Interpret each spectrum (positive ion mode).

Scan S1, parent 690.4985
strong (>30%): 57.034 [C3H5O+] 59.050 [C3H7O+] 75.045 [C3H7O2+] 115.076 [C6H11O2+] 133.086 [C6H13O3+]
medium (5-30%): 73.029 [C3H5O2+] 97.065 [C6H9O+] 99.081 [C6H11O+] 113.060 [C6H9O2+] 117.091 [C6H13O2+] 173.117 [C9H17O3+] 175.133 [C9H19O3+] 191.128 [C9H19O4+] 249.169 [C12H25O5+]
Call: Ion formula probably C33H72NO13+. The call may need more than this one scan. RT 4.1 min.

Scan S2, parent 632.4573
strong (>30%): 57.034 [C3H5O+] 59.050 [C3H7O+] 75.045 [C3H7O2+] 115.075 [C6H11O2+] 133.086 [C6H13O3+]
medium (5-30%): 73.029 [C3H5O2+] 97.065 [C6H9O+] 99.081 [C6H11O+] 113.060 [C6H9O2+] 117.091 [C6H13O2+] 173.117 [C9H17O3+] 191.128 [C9H19O4+] 249.170 [C12H25O5+]
weak (<5%): 69.071 [C5H9+]
Call: [M+NH4]+ of C30H62O12; a weak lead is CC(O)COC(C)COC(C)COC(COCC(C)OCC(C)OC(C)CO)COCC(C)OCC(C)OC(C)CO or something close to it. RT 3.9 min.

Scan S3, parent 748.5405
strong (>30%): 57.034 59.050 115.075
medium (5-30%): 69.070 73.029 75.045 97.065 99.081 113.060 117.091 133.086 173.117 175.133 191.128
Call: Low-mass fragments fit 173.117 C9H17O3+, 133.086 C6H13O3+, 117.091 C6H13O2+, 115.075 C6H11O2+, 113.060 C6H9O2+, 99.081 C6H11O+, 97.065 C6H9O+. Possible markers: 133.086 (polyethylene glycol unit). No confident formula. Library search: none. RT 4.3 min.

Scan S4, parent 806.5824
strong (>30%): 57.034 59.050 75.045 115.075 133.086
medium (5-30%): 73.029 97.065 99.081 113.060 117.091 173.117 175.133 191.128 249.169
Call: Low-mass fragments fit 173.117 C9H17O3+, 133.086 C6H13O3+, 117.091 C6H13O2+, 115.075 C6H11O2+, 113.060 C6H9O2+. Possible markers: 133.086 (polyethylene glycol unit). No confident formula. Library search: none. RT 4.5 min.

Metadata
Sample origin: Homo sapiens
MS platform: Q Exactive
Sample metadata: material: blood plasma
Dataset: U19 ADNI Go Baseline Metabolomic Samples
Tags: plasma
MassIVE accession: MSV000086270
